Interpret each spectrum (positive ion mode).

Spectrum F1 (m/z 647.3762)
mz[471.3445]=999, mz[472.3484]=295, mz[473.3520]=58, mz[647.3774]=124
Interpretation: Best ion formula, uncertain: C34H56NaO10+. This ion alone may not settle the call. Estimated probability 0.75. RT = 389 s.
Fragment ions: 647.3774 precursor | 471.3445 C28H48NaO4+ loss of C6H8O6

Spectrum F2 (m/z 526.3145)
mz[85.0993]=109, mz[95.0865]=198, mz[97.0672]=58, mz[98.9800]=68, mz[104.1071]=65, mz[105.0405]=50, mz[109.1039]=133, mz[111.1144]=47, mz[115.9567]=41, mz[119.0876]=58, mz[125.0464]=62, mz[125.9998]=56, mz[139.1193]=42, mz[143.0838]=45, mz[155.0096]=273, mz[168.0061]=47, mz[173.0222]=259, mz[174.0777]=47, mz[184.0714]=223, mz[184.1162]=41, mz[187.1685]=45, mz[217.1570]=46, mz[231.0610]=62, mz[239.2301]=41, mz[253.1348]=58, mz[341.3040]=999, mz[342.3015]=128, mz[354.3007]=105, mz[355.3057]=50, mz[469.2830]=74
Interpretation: Tentatively the lipid LPS 18:0 (C24H48NO9P, [M+H]+). Estimated probability 0.56. RT = 422 s.
Fragment ions: 354.3007 C21H40NO3+ loss of C3H9O6P | 341.3040 C21H41O3+ loss of C3H8NO6P | 187.1685 C11H23O2+ | 168.0061 C3H7NO5P+ | 155.0096 C3H8O5P+ | 104.1071 C5H14NO+

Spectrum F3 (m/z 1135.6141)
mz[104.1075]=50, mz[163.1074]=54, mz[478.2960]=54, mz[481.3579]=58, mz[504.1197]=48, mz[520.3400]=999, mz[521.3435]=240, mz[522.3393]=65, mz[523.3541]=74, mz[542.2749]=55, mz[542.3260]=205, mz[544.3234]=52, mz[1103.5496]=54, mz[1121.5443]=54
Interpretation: Small ions: 163.1074 C6H15N2O3+, 104.1075 C5H14NO+. No formula scored well. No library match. RT = 386 s

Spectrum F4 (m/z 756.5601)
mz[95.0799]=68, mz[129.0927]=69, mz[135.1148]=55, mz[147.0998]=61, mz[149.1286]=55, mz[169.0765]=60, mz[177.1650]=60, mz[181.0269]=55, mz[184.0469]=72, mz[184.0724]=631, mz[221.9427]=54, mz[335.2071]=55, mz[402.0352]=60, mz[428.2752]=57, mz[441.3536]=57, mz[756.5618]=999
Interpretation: Small ions: 169.0765 C11H9N2+, 149.1286 C6H17N2O2+. No formula scored well. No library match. RT = 591 s

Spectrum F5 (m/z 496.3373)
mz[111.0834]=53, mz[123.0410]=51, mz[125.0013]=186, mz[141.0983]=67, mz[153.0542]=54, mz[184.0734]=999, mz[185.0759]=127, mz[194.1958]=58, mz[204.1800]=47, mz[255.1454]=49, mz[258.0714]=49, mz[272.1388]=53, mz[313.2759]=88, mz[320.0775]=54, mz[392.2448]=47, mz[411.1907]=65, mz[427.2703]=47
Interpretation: Ion formula C24H51NO7P+; adduct and structure open. This scan alone may not settle the call. Estimated probability 0.97. RT = 431 s.
Fragment ions: 184.0734 C5H15NO4P+ | 153.0542 C8H9O3+

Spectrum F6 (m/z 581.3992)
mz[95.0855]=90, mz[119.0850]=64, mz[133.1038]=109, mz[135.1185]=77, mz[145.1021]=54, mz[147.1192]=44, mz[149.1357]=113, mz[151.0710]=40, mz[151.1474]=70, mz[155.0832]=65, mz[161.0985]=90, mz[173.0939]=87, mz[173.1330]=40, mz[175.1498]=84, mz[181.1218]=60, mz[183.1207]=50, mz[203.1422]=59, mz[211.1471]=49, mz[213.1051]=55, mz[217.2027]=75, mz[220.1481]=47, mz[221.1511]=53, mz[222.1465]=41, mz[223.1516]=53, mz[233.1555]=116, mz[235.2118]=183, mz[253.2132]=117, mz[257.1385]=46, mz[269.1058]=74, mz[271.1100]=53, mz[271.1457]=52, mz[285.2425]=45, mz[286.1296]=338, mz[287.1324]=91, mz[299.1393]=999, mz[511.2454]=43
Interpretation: Small ions: 151.1474 C11H19+, 119.0850 C9H11+, 95.0855 C7H11+. No formula scored well. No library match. RT = 561 s

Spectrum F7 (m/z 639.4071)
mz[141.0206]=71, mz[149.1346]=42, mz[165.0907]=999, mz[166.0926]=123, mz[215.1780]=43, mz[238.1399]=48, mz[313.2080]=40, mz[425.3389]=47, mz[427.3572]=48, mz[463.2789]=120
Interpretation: Best ion formula, uncertain: C35H59O10+. This ion alone may not settle the call. Estimated probability 0.61. RT = 406 s.
Fragment ions: 427.3572 C29H47O2+ | 165.0907 C10H13O2+

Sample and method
Sample origin: Mus musculus
Instrument: maXis
Preparation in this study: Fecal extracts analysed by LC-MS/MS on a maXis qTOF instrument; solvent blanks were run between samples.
Time: week 2, t=0
Method: maXis qTOF, LC-MS/MS
Treatment: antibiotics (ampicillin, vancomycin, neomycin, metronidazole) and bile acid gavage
Material: feces
Data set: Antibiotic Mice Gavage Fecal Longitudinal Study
